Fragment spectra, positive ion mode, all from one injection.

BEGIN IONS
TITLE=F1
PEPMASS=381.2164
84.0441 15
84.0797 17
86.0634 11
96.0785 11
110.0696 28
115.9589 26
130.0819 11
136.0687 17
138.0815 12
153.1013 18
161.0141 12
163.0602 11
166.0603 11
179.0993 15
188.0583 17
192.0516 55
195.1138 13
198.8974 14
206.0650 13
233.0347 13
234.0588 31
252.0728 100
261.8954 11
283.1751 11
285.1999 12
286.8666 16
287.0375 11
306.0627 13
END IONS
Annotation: Fragments with one fitting formula: 84.0797 C5H10N+, 84.0441 C4H6NO+. Formula: undetermined. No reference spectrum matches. Elutes at 1.8 min.

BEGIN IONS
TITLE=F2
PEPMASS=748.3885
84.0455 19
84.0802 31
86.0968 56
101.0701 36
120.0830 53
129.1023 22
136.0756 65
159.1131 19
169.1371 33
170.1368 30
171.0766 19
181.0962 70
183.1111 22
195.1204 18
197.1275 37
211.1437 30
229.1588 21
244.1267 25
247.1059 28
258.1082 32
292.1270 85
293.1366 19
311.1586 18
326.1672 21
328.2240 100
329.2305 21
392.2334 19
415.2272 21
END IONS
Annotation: Tentatively CC(C)CC(NC(=O)C(NC(=O)C1CCCN1C(=O)C(CCC(=O)O)NC(=O)C(CCC(N)=O)NC(=O)C(N)Cc1ccc(O)cc1)C(C)C)C(=O)O or a related isomer (C35H53N7O11, [M+H]+). A better scan would help confirm this. (p = 0.52). Elutes at 2.6 min.
Ranked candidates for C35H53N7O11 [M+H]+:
- CC(C)CC(NC(=O)C(NC(=O)C1CCCN1C(=O)C(CCC(=O)O)NC(=O)C(CCC(N)=O)NC(=O)C(N)Cc1ccc(O)cc1)C(C)C)C(=O)O 0.30
- not listed 0.70
Annotated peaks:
- 292.1270 C14H18N3O4+
- 247.1059 C13H15N2O3+
- 229.1588 C16H21O+
- 211.1437 C11H19N2O2+
- 197.1275 C10H17N2O2+
- 183.1111 C9H15N2O2+
- 181.0962 C9H13N2O2+
- 171.0766 C7H11N2O3+
- 159.1131 C7H15N2O2+
- 136.0756 C8H10NO+
- 129.1023 C6H13N2O+
- 101.0701 C4H9N2O+
- 86.0968 C5H12N+
- 84.0802 C5H10N+

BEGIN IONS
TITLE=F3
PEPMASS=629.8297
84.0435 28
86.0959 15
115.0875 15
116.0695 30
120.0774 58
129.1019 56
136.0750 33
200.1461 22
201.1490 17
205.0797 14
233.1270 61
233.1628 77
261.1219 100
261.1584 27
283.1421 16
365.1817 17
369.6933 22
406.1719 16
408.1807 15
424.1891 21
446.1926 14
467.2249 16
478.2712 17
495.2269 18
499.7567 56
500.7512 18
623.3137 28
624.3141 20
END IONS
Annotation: Fragments with one fitting formula: 129.1019 C6H13N2O+, 116.0695 C5H10NO2+, 86.0959 C5H12N+, 84.0435 C4H6NO+. Formula: undetermined. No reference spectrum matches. Elutes at 2.6 min.

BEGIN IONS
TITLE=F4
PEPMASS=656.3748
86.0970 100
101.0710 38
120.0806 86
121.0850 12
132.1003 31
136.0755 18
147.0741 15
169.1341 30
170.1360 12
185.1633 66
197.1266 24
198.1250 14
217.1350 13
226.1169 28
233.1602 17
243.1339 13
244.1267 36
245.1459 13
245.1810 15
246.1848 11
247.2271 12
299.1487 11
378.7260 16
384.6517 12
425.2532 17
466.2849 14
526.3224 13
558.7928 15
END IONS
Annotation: Fragments with one fitting formula: 136.0755 C8H10NO+, 120.0806 C8H10N+, 101.0710 C4H9N2O+, 86.0970 C5H12N+. Formula: undetermined. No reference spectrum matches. Elutes at 3.2 min.

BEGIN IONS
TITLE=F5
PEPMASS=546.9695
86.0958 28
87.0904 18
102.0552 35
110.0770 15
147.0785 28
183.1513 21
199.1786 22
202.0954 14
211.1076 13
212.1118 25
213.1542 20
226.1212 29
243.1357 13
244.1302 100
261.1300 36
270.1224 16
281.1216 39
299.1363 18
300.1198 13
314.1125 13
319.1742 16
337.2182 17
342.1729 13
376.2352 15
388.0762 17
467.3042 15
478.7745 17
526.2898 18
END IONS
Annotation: Fragments with one fitting formula: 102.0552 C4H8NO2+, 87.0904 C4H11N2+, 86.0958 C5H12N+. Formula: undetermined. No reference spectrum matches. Elutes at 3.2 min.

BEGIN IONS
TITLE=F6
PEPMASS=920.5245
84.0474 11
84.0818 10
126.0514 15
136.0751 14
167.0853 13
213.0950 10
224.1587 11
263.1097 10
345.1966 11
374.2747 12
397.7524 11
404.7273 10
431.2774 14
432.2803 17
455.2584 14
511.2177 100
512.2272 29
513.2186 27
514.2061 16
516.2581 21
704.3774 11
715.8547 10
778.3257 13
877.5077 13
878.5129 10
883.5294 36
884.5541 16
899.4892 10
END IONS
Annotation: Neutral losses: C2H2O to 878.5129. Formula: undetermined. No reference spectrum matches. Elutes at 5.0 min.

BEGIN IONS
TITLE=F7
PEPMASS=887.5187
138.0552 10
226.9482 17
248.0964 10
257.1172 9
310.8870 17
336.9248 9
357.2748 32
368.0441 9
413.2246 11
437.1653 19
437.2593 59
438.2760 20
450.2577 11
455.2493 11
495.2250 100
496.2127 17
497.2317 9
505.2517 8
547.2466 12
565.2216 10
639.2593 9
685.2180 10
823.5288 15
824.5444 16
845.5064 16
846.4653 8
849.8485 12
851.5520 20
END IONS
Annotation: Neutral losses: C2H2O to 845.5064. Fragments with one fitting formula: 138.0552 C7H8NO2+. Formula: undetermined. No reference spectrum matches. Elutes at 6.0 min.

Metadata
Organism or sample type: Cutibacterium acnes
Mass spectrometer: maXis
Extract: methanol
Material: bacterial culture
Time: 72 h anaerobic incubation
Strain: Propionibacterium acnes HL059PA2
Medium: fecal culture medium with bile salts
Method: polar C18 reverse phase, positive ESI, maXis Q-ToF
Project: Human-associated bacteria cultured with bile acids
